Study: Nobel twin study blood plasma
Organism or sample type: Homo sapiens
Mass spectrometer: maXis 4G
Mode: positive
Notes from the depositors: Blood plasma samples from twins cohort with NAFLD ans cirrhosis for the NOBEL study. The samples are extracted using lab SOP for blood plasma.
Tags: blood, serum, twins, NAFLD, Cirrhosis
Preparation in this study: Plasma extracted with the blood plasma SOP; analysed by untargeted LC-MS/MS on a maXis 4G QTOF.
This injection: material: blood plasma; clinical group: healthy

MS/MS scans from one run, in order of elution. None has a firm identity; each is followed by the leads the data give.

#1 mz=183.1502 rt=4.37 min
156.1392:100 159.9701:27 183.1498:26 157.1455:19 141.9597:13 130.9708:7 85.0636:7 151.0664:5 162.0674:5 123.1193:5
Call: Ion C10H19N2O+, likely [M+H]+ of C10H18N2O; structure open. This scan alone may not settle the call. (p = 0.92).
Peak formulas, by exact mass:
183.1498 precursor
156.1392 C9H18NO+ (HCN lost)

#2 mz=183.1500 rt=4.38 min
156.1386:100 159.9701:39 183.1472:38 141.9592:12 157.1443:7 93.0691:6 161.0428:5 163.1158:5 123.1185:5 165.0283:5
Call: Ion C10H19N2O+, likely [M+H]+ of C10H18N2O; structure open. This scan alone may not settle the call. (p = 0.92).
Peak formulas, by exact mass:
156.1386 C9H18NO+ (HCN lost)

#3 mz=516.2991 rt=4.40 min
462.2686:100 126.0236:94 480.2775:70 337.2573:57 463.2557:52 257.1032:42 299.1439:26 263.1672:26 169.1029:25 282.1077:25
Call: Ion C26H46NO7S+, likely [M+H]+ of C26H45NO7S; structure open. Likely class: Steroids and steroid derivatives. (p = 0.90).
Structure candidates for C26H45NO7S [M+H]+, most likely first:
taurohyocholic acid, CC(CCC(=O)NCCS(=O)(=O)O)C1CCC2C3C(O)C(O)C4CC(O)CCC4(C)C3CCC12C, p=0.07
CC(CCC(=O)NCCS(=O)(=O)O)C1CCC2C3(O)CCC4CC(O)CCC4(C)C3CC(O)C12C, p=0.06
something else, p=0.87
Peak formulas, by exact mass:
480.2775 C26H42NO5S+ (2 H2O lost)
463.2557 C26H39O5S+ (2 H2O + NH3 lost)
462.2686 C26H40NO4S+ (3 H2O lost)
337.2573 C21H37OS+ (C5H9NO6 lost)
282.1077 C18H18OS+•
263.1672 C13H27O3S+
257.1032 C12H17O6+
169.1029 C13H13+

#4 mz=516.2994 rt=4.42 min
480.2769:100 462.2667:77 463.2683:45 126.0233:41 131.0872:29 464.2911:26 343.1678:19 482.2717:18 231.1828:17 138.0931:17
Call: Best ion formula, uncertain: C26H46NO7S+. (p = 0.83).
Structure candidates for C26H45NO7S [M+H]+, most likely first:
taurohyocholic acid, CC(CCC(=O)NCCS(=O)(=O)O)C1CCC2C3C(O)C(O)C4CC(O)CCC4(C)C3CCC12C, p=0.05
CC(CCC(=O)NCCS(=O)(=O)O)C1CCC2C3CC(O)C4CC(O)CCC4(C)C3CC(O)C12C, p=0.03
CC(CCC(=O)NCCS(=O)(=O)O)C1CCC2C3(O)CCC4CC(O)CCC4(C)C3CC(O)C12C, p=0.03
something else, p=0.89
Peak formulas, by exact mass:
482.2717 C26H42O6S+•
480.2769 C26H42NO5S+ (2 H2O lost)
126.0233 C2H8NO3S+

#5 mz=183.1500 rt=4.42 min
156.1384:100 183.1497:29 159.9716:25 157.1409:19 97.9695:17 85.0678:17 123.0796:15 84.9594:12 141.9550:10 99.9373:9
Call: Best ion formula, uncertain: C10H19N2O+.

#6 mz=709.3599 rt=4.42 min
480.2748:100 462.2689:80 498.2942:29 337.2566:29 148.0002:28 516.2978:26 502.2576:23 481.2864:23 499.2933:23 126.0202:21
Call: Best ion formula, uncertain: C32H57N2O13S+. (p = 0.60).
Structure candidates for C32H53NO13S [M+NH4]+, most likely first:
CC(CCC(=O)NCCS(=O)(=O)O)C1CCC2C3C(O)CC4CC(OC5OC(C(=O)O)C(O)C(O)C5O)CCC4(C)C3CC(O)C12C (in silico), p=0.11
something else, p=0.89
Peak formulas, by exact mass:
498.2942 C22H44NO11+
481.2864 C23H45O8S+
480.2748 C29H38NO5+
462.2689 C22H40NO9+
337.2566 C21H37OS+

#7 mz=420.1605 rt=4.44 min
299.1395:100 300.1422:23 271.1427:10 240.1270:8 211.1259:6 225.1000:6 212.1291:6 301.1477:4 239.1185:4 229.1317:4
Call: Ion C20H26N3O5S+, likely [M+H]+ of C20H25N3O5S; structure open. (p = 0.74).
Peak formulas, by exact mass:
299.1395 C17H19N2O3+ (C3H7NO2S lost)
271.1427 C13H21NO5+•
212.1291 C11H18NO3+
211.1259 C11H19N2S+

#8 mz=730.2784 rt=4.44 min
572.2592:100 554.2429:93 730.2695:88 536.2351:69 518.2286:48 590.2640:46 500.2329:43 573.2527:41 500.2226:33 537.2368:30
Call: Unassigned.

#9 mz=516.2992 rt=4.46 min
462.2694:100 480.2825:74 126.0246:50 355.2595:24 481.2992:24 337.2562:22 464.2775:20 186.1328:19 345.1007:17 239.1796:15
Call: Composition C26H46NO7S+; not identified further. (p = 0.96).
Structure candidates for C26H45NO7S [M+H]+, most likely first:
CC(CCC(=O)NCCS(=O)(=O)O)C1CCC2C3(O)CCC4CC(O)CCC4(C)C3CC(O)C12C, p=0.05
taurohyocholic acid, CC(CCC(=O)NCCS(=O)(=O)O)C1CCC2C3C(O)C(O)C4CC(O)CCC4(C)C3CCC12C, p=0.04
CC(CCC(=O)NCCS(=O)(=O)O)C1CCC2C3CC(O)C4CC(O)CCC4(C)C3CC(O)C12C, p=0.04
something else, p=0.87
Peak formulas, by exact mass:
480.2825 C26H42NO5S+ (2 H2O lost)
462.2694 C26H40NO4S+ (3 H2O lost)
345.1007 C15H21O7S+ (C11H25N lost)
239.1796 C18H23+
186.1328 C10H20NS+

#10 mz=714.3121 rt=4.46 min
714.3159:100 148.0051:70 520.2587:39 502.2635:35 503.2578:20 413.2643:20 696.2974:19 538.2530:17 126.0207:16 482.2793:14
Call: Best ion formula, uncertain: C32H53NNaO13S+. This scan alone may not settle the call. (p = 0.79).
Peak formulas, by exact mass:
714.3159 precursor
148.0051 C2H7NNaO3S+

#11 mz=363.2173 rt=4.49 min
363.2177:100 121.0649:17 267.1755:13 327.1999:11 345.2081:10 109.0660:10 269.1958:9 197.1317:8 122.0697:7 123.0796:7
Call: Composition C21H31O5+; not identified further. This scan alone may not settle the call.

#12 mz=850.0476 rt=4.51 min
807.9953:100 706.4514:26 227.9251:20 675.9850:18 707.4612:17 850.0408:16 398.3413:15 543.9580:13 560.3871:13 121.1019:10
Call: Low-mass fragments fit 121.1019 C9H13+.

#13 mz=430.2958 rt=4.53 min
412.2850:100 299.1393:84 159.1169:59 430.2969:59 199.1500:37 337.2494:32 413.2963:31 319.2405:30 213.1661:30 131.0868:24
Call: [M+H-2H2O]+ of C26H43NO6; probably glycohyocholic acid, CC(CCC(=O)NCC(=O)O)C1CCC2C3C(O)C(O)C4CC(O)CCC4(C)C3CCC12C or a near isomer.

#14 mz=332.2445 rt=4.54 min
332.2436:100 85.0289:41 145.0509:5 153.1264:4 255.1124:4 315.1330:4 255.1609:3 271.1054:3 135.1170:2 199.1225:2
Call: Composition C17H34NO5+; not identified further. This scan alone may not settle the call. (p = 0.96).
Peak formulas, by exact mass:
332.2436 precursor
255.1609 C14H23O4+ (C3H11NO lost)
145.0509 C6H9O4+ (C11H25NO lost)
135.1170 C10H15+ (C7H19NO5 lost)
85.0289 C4H5O2+

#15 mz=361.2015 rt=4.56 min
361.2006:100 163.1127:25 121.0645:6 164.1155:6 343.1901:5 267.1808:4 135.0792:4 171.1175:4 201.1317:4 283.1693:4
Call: Ion C21H29O5+, likely [M+H]+ of C21H28O5; structure open. (p = 0.78).
Peak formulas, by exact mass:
361.2006 precursor
343.1901 C21H27O4+ (H2O lost)
283.1693 C19H23O2+ (C2H6O3 lost)
171.1175 C13H15+ (C8H14O5 lost)
163.1127 C11H15O+ (C10H14O4 lost)
121.0645 C8H9O+

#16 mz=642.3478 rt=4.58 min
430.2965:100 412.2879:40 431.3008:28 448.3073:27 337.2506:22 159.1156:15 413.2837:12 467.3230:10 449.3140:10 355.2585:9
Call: Ion C32H52NO12+, likely [M+H]+ of C32H51NO12; structure open. Likely class: Steroids and steroid derivatives. (p = 0.85).
Structure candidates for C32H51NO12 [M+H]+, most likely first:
CC(CCC(=O)NCC(=O)O)C1CCC2C3C(O)CC4CC(OC5OC(C(=O)O)C(O)C(O)C5O)CCC4(C)C3CC(O)C12C, p=0.38
CC(CCC(=O)NCC(=O)O)C1CCC2C3CCC4CC(OC5OC(C(=O)O)C(O)C(O)C5O)CC(O)C4(C)C3CC(O)C12C, p=0.04
something else, p=0.58
Peak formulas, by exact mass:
467.3230 C23H47O9+ (C9H5NO3 lost)
449.3140 C23H45O8+ (C9H7NO4 lost)
448.3073 C26H42NO5+ (C6H10O7 lost)
430.2965 C26H40NO4+
413.2837 C30H37O+
412.2879 C26H38NO3+

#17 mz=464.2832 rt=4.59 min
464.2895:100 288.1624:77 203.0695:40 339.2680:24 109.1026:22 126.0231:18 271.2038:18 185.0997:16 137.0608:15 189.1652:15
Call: Low-mass fragments fit 109.1026 C8H13+.

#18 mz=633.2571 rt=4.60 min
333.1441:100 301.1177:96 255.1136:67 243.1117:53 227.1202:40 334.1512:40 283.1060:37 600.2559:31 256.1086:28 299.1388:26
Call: Best ion formula, uncertain: C33H37N4O9+. The call may need more than this one scan. (p = 0.63).
Peak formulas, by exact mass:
334.1512 C14H24NO8+
333.1441 C17H21N2O5+
299.1388 C17H19N2O3+
283.1060 C11H15N4O5+
256.1086 C14H14N3O2+
255.1136 C15H15N2O2+
243.1117 C11H17NO5+•
227.1202 C14H15N2O+

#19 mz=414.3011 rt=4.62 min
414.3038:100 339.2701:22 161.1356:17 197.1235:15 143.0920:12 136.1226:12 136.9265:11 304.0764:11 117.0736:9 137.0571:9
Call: Best ion formula, uncertain: C26H40NO3+.

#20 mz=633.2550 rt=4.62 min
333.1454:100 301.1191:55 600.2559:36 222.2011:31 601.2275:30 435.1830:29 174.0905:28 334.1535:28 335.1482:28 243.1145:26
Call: Best ion formula, uncertain: C33H37N4O9+. The call may need more than this one scan. (p = 0.56).
Peak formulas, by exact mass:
334.1535 C17H22N2O5+•
333.1454 C17H21N2O5+
301.1191 C16H17N2O4+
243.1145 C14H15N2O2+

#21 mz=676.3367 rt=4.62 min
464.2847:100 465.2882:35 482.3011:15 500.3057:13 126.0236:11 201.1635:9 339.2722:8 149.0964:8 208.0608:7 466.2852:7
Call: Ion C32H54NO12S+, likely [M+H]+ of C32H53NO12S; structure open. (p = 0.75).
Structure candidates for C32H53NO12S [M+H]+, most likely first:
CC(CCC(=O)NCCS(=O)(=O)O)C1CCC2C3C(O)CC4CC(OC5OC(C(=O)O)C(O)C(O)C5O)CCC4(C)C3CCC12C (in silico), p=0.19
something else, p=0.81
Peak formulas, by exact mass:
500.3057 C26H46NO6S+ (C6H8O6 lost)
482.3011 C22H44NO10+ (C10H10O2S lost)
466.2852 C22H44NO7S+
339.2722 C21H39OS+
208.0608 C10H10NO4+
201.1635 C15H21+
149.0964 C10H13O+

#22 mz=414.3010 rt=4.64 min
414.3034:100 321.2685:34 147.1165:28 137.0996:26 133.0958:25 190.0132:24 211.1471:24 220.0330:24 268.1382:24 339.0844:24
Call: Best ion formula, uncertain: C26H40NO3+. Some main peaks are unassigned, so the spectrum may be mixed.

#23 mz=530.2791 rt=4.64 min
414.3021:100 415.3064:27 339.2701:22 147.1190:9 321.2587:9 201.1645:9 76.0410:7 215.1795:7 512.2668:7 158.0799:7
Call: Composition C26H44NO8S+; not identified further.

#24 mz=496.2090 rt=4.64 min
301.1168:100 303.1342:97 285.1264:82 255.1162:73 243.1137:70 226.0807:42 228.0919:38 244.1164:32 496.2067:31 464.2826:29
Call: No confident match or formula.

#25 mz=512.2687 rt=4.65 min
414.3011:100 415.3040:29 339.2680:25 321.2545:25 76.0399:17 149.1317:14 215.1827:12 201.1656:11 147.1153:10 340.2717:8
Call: Best ion formula, uncertain: C26H42NO7S+. (p = 0.61).
Structure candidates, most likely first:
CC(CCC(=O)NCC(=O)O)C1CCC2C3C(O)CC4CC(OS(=O)(=O)O)CCC4(C)C3CCC12C as [M+H-H2O]+, p=0.09
CC(CCC(=O)NCC(=O)O)C1CCC2C3CC=C4CC(OS(=O)(=O)O)CCC4(C)C3CCC12C as [M+H]+, p=0.06
glycochenodeoxycholic acid 7-sulfate, CC(CCC(=O)NCC(=O)O)C1CCC2C3C(OS(=O)(=O)O)CC4CC(O)CCC4(C)C3CCC12C as [M+H-H2O]+, p=0.06
something else, p=0.79
Peak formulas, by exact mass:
414.3011 C26H40NO3+ (H2O4S lost)
339.2680 C24H35O+ (C2H7NO6S lost)
215.1827 C13H27S+
201.1656 C15H21+
76.0399 C2H6NO2+

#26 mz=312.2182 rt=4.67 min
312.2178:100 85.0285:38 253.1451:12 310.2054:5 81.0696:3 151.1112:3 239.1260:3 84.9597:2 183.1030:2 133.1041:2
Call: Best ion formula, uncertain: C17H30NO4+. Likely class: Fatty Acyls. (p = 0.83).
Peak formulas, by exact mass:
312.2178 precursor
253.1451 C14H21O4+ (C3H9N lost)
183.1030 C10H15O3+ (C7H15NO lost)
85.0285 C4H5O2+
81.0696 C6H9+

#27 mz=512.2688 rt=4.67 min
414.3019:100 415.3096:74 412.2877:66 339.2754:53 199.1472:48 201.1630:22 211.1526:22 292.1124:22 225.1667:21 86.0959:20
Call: Best ion formula, uncertain: C26H42NO7S+. (p = 0.82).
Peak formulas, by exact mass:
415.3096 C26H41NO3+•
414.3019 C26H40NO3+ (H2O4S lost)
292.1124 C16H20O3S+•
225.1667 C14H25S+
211.1526 C13H23S+
86.0959 C5H12N+

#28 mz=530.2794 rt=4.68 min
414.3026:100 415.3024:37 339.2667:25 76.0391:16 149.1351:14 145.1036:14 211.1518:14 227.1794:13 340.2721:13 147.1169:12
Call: Best ion formula, uncertain: C26H44NO8S+. This scan alone may not settle the call.

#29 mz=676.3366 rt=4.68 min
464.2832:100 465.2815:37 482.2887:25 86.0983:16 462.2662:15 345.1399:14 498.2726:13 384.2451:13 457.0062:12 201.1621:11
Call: Ion C32H54NO12S+, likely [M+H]+ of C32H53NO12S; structure open. This scan alone may not settle the call. (p = 0.75).
Structure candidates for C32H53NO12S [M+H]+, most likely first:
CC(CCC(=O)NCCS(=O)(=O)O)C1CCC2C3C(O)CC4CC(OC5OC(C(=O)O)C(O)C(O)C5O)CCC4(C)C3CCC12C (in silico), p=0.13
something else, p=0.87
Peak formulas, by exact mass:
465.2815 C30H41O2S+
384.2451 C17H38NO6S+

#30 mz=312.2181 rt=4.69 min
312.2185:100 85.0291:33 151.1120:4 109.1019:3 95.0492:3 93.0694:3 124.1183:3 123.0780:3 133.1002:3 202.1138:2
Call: Best ion formula, uncertain: C17H30NO4+. (p = 0.83).
Peak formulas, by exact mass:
312.2185 precursor
151.1120 C10H15O+ (C7H15NO3 lost)
109.1019 C8H13+
95.0492 C6H7O+
93.0694 C7H9+
85.0291 C4H5O2+

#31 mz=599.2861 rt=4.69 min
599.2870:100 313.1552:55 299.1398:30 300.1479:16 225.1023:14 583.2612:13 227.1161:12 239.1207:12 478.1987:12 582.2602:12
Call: Best ion formula, uncertain: C34H39N4O6+. (p = 0.89).
Structure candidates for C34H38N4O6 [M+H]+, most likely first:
C=CC1=C(C)C(=O)NC1=Cc1[nH]c(C(C)c2[nH]c(C=C3NC(=O)C(C)=C3C=C)c(C)c2CCC(=O)O)c(CCC(=O)O)c1C, p=0.07
C=CC1=C(C)C(=Cc2[nH]c(Cc3[nH]c(C=C4NC(=O)C(C)=C4C=C)c(C)c3CCC(=O)O)c(CCC(=O)OC)c2C)NC1=O, p=0.05
C=CC1=C(C)C(=O)NC1=Cc1[nH]c(Cc2[nH]c(C=C3NC(=O)C(C)=C3C=C)c(C)c2CCC(=O)OC)c(CCC(=O)O)c1C, p=0.05
C=CC1=C(C)C(=Cc2[nH]c(Cc3[nH]c(C=C4NC(=O)C(C)=C4C=C)c(C)c3CCC(=O)OC)c(CCC(=O)O)c2C)NC1=O, p=0.05
something else, p=0.78
Peak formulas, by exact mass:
599.2870 precursor
583.2612 C33H35N4O6+ (CH4 lost)
582.2602 C34H36N3O6+ (NH3 lost)
478.1987 C26H28N3O6+ (C8H11N lost)
313.1552 C18H21N2O3+
300.1479 C17H20N2O3+•
299.1398 C17H19N2O3+
225.1023 C14H13N2O+

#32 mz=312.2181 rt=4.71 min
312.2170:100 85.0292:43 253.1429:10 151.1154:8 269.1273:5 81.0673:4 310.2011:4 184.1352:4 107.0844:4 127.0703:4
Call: Ion C17H30NO4+, likely [M+H]+ of C17H29NO4; structure open. (p = 0.79).
Peak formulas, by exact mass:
312.2170 precursor
253.1429 C14H21O4+ (C3H9N lost)
184.1352 C10H18NO2+ (C7H12O2 lost)
85.0292 C4H5O2+

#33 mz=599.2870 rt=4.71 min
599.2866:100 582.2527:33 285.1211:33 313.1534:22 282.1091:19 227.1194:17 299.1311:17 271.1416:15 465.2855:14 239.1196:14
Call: Best ion formula, uncertain: C34H39N4O6+. This scan alone may not settle the call. (p = 0.70).
Structure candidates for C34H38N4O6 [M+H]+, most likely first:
CN1CCC23c4c5ccc(O)c4OC2C(=NN=C2CCC4(O)C6Cc7ccc(O)c8c7C4(CCN6C)C2O8)CCC3(O)C1C5, p=0.13
C=CC1=C(C)C(=O)NC1=Cc1[nH]c(Cc2[nH]c(C=C3NC(=O)C(C)=C3C=C)c(C)c2CCC(=O)OC)c(CCC(=O)O)c1C, p=0.03
something else, p=0.84
Peak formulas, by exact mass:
599.2866 precursor
299.1311 C19H15N4+
285.1211 C11H17N4O5+
282.1091 C12H16N3O5+
271.1416 C11H19N4O4+
239.1196 C15H15N2O+
227.1194 C14H15N2O+

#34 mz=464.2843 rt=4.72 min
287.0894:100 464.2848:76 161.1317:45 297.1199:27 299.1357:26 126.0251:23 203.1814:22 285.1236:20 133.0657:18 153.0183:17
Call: Best ion formula, uncertain: C26H42NO4S+. This scan alone may not settle the call.
